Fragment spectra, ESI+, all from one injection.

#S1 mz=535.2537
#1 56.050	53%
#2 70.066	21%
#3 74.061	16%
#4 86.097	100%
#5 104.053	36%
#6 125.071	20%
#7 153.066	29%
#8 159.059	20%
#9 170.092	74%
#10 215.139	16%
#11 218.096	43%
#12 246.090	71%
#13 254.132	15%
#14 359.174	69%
Low-mass fragments fit 170.092 C7H12N3O2+, 86.097 C5H12N+, 74.061 C3H8NO+, 70.066 C4H8N+, 56.050 C3H6N+. Commonly read as 86.097 (leucine or isoleucine immonium), 70.066 (proline immonium), though other structures fit. No formula scored well. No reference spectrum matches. Collision energy 27.5.

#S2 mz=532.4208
#1 57.071	29% [C4H9+]
#2 67.055	16% [C5H7+]
#3 69.071	16% [C5H9+]
#4 71.086	17% [C5H11+]
#5 81.071	28% [C6H9+]
#6 83.086	17% [C6H11+]
#7 95.086	44% [C7H11+]
#8 109.101	15% [C8H13+]
#9 121.101	17% [C9H13+]
#10 257.211	100% [C15H29O3+]
#11 259.190	14% [C14H27O4+]
#12 297.206	45%
#13 315.217	39% [C17H31O5+]
#14 497.383	65% [C29H53O6+ loss of H2O + NH3]
Ion formula probably C29H58NO7+. Collision energy 27.5.

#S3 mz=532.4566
#1 60.045	73% [C2H6NO+]
#2 67.055	10% [C5H7+]
#3 69.071	10% [C5H9+]
#4 81.034	11% [C5H5O+]
#5 81.070	16% [C6H9+]
#6 95.086	19% [C7H11+]
#7 122.097	13% [C8H12N+]
#8 123.080	20% [C8H11O+]
#9 128.107	15% [C7H14NO+]
#10 140.107	90% [C8H14NO+]
#11 158.117	11% [C8H16NO2+]
#12 496.436	35% [C30H58NO4+ loss of 2 H2O]
#13 514.446	100% [C30H60NO5+ loss of H2O]
#14 532.458	11% [C30H62NO6+ (precursor)]
Tentatively the lipid Cer 30:0;O5 (C30H61NO6, [M+H]+). Collision energy 27.5.

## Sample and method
Study organism: Carica papaya
MS platform: Q Exactive
Data set: Reference metabolome of Carica papaya, several tissues, redundant spectra removed
